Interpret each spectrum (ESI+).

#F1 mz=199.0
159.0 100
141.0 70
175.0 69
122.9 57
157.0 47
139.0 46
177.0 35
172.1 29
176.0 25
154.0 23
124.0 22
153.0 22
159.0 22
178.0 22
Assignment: Reads as inorganic or metal-containing ion. A better scan would help confirm this. Estimated probability 0.67. Eluted at 443 s.

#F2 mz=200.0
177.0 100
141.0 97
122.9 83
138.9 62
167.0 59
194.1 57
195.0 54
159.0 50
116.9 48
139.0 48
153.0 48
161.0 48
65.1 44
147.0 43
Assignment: Reads as inorganic or metal-containing ion. A better scan would help confirm this. Estimated probability 0.76. Eluted at 451 s.

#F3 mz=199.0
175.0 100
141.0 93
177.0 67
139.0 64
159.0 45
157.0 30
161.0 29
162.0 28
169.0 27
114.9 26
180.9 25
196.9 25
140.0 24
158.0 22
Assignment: Reads as inorganic or metal-containing ion. A better scan would help confirm this. Estimated probability 0.78. Eluted at 452 s.

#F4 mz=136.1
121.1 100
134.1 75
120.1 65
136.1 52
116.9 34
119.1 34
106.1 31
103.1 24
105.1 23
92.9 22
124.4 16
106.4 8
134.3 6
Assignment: Ion formula C9H14N+; adduct and structure open. A better scan would help confirm this. Eluted at 465 s.

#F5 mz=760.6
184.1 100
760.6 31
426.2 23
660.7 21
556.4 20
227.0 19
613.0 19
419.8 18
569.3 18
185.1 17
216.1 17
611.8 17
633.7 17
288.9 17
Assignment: Ion formula C42H83NO8P+; adduct and structure open. A better scan would help confirm this. Eluted at 468 s.

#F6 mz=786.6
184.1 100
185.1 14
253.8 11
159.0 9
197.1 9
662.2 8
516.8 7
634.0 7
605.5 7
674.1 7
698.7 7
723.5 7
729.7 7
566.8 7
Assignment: Ion formula C44H85NO8P+; adduct and structure open. Class: Glycerophospholipids. A better scan would help confirm this. Estimated probability 0.98. Eluted at 472 s.

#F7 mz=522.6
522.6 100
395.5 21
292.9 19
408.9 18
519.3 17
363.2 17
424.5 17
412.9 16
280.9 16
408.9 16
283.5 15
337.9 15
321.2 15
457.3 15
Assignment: Tentative composition C36H76N+. A better scan would help confirm this. Eluted at 478 s.

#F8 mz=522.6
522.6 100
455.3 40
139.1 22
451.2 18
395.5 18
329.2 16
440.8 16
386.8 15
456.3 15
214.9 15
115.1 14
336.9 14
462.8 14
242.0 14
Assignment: Tentative composition C36H76N+. A better scan would help confirm this. Eluted at 479 s.

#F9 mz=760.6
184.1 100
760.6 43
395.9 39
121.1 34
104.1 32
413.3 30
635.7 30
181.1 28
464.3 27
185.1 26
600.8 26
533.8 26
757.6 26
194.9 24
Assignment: Ion formula C42H83NO8P+; adduct and structure open. A better scan would help confirm this. Eluted at 479 s.

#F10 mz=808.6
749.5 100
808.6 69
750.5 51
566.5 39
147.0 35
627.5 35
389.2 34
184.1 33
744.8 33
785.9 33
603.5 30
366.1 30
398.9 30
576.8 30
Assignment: Ion formula C44H84NNaO8P+; adduct and structure open. Another ion of the same compound would help confirm this. Eluted at 479 s.

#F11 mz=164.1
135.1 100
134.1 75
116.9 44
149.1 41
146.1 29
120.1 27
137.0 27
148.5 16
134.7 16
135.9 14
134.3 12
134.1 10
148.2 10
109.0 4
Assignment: Ion formula C11H18N+; adduct and structure open. A better scan would help confirm this. Eluted at 489 s.

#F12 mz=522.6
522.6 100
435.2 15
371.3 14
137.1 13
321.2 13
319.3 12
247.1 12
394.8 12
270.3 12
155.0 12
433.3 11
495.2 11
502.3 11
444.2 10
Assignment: Tentative composition C36H76N+. A better scan would help confirm this. Eluted at 492 s.

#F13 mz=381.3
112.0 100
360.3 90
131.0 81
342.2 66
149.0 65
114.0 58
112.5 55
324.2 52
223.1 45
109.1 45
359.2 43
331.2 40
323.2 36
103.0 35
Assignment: Ion formula C21H42NaO4+; adduct and structure open. Another ion of the same compound would help confirm this. Eluted at 497 s.

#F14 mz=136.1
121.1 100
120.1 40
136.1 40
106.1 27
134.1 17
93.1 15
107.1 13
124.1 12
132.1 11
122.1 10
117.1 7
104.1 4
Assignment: Ion formula C9H14N+; adduct and structure open. A better scan would help confirm this. Estimated probability 0.92. Eluted at 500 s.

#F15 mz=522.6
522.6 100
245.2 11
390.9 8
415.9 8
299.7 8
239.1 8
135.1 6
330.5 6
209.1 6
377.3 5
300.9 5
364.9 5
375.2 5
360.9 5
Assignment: Tentative composition C36H76N+. A better scan would help confirm this. Eluted at 500 s.

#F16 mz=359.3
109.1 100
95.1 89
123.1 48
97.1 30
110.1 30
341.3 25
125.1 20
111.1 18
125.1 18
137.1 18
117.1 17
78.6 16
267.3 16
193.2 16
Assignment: Ion formula C21H43O4+; adduct and structure open. A better scan would help confirm this. Eluted at 501 s.

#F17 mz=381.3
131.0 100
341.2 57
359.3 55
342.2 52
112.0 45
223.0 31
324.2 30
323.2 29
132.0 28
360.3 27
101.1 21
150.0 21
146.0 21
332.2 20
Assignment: Ion formula C21H42NaO4+; adduct and structure open. Another ion of the same compound would help confirm this. Eluted at 504 s.

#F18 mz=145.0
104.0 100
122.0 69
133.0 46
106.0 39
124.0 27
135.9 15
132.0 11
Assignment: Tentative composition C5H2N2NaS+. This spectrum alone may not be enough to confirm it. Eluted at 505 s.

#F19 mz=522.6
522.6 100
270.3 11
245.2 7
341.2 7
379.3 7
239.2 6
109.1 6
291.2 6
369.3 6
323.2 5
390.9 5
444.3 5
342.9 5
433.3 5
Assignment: Tentative composition C36H76N+. A better scan would help confirm this. Eluted at 506 s.

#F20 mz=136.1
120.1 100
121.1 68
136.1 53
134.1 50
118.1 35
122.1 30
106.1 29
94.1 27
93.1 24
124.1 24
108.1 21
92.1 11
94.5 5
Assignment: Ion formula C9H14N+; adduct and structure open. A better scan would help confirm this. Eluted at 507 s.

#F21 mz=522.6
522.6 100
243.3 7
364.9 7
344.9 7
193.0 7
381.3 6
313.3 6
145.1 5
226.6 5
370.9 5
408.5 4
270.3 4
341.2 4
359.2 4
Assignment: Tentative composition C36H76N+. A better scan would help confirm this. Eluted at 507 s.

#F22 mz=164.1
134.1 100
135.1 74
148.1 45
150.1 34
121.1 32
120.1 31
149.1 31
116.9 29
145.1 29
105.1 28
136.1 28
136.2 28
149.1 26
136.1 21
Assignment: Tentative composition C11H18N+. A better scan would help confirm this. Eluted at 509 s.

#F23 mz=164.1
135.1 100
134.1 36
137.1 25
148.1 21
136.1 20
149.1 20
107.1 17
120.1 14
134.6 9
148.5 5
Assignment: Tentative composition C11H18N+. A better scan would help confirm this. Estimated probability 0.89. Eluted at 510 s.

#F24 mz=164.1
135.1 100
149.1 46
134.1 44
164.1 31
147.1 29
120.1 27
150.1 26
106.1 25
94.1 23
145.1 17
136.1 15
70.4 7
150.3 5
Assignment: Tentative composition C11H18N+. A better scan would help confirm this. Eluted at 513 s.

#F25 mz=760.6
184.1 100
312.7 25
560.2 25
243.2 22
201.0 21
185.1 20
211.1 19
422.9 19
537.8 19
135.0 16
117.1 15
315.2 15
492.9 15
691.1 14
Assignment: Ion formula C42H83NO8P+; adduct and structure open. A better scan would help confirm this. Eluted at 513 s.

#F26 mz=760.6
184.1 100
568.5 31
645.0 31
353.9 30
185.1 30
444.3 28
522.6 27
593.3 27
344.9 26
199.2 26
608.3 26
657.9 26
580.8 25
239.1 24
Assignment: Tentative composition C42H83NO8P+. A better scan would help confirm this. Eluted at 516 s.

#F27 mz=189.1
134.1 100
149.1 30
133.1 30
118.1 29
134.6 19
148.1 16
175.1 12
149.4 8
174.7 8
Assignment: Tentative composition C12H17N2+. This spectrum alone may not be enough to confirm it. Estimated probability 0.56. Eluted at 535 s.

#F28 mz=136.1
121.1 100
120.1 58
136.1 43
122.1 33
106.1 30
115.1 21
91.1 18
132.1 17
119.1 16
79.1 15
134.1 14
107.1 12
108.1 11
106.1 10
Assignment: Ion formula C9H14N+; adduct and structure open. A better scan would help confirm this. Eluted at 538 s.

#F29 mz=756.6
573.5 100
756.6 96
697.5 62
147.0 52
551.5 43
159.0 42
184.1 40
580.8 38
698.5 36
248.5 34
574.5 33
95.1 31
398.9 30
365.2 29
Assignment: Tentative composition C42H79NO8P+. A better scan would help confirm this. Eluted at 542 s.

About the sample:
Sample origin: Homo sapiens
MS platform: maXis
Preparation in this study: Mucus samples analysed by UPLC-MS/MS on a maXis QTOF instrument.
Material: sinus mucus
Data set: CF sinusitis samples
